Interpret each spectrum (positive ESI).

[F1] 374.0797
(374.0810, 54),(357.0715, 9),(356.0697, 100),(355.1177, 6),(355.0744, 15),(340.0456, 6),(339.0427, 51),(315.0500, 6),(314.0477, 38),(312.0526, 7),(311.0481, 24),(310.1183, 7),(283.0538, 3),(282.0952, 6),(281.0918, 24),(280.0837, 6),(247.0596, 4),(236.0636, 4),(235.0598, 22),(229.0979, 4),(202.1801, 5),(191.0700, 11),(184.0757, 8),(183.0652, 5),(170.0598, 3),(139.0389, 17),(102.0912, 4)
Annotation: Mass differences fit H2O to 356.0697, H2O + NH3 to 339.0427. Ranked ion formulas (unconfirmed): C17H16N3O5S+ (72% of fragment height). If right, neutral C17H15N3O5S, [M+H]+. If C17H16N3O5S+: peaks explained: 356.0697 C17H14N3O4S+, 339.0427 C17H11N2O4S+, 314.0477 C16H12NO4S+, 311.0481 C16H11N2O3S+, 310.1183 C17H16N3O3+, 281.0918 C16H13N2O3+, 247.0596 C13H11O5+, 235.0598 C12H11O5+, 191.0700 C11H11O3+, 183.0652 C9H11O4+, 139.0389 C7H7O3+. Observed at 3.7 min.

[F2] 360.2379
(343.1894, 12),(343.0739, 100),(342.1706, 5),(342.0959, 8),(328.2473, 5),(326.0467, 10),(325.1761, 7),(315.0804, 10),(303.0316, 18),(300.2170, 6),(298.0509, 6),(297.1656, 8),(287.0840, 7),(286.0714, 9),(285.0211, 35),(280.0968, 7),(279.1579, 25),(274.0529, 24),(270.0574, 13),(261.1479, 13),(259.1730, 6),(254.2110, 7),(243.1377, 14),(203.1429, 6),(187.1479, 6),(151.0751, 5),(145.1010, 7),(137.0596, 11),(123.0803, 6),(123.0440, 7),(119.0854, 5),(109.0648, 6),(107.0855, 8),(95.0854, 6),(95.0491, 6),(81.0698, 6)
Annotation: Ion formula probably C18H34NO6+. Another ion of the same compound would help confirm this. Much of the strong signal is not assigned to this ion. Observed at 3.8 min.

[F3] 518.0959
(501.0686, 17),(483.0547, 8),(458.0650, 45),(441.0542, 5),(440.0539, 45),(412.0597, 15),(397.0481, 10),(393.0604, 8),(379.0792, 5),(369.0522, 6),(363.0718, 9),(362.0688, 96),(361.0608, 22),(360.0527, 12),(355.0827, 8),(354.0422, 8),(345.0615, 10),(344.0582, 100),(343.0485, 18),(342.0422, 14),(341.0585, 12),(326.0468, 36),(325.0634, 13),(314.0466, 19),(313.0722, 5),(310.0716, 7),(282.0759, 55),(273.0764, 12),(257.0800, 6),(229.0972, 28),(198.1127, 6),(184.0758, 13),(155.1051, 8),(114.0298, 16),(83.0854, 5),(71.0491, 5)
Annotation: Mass differences fit NH3 to 501.0686. Low-mass fragments fit 71.0491 C4H7O+. Observed at 3.8 min.

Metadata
Source: Alternaria
Mass spectrometer: Q Exactive
Preparation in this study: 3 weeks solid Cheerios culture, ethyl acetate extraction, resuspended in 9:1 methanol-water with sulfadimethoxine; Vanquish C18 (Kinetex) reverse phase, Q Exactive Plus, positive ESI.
Time: 3 weeks
Material: fungal culture extract
Method: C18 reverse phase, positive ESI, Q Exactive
Extract: ethyl acetate
Study: Chemical and Genetic Fungal Diversity
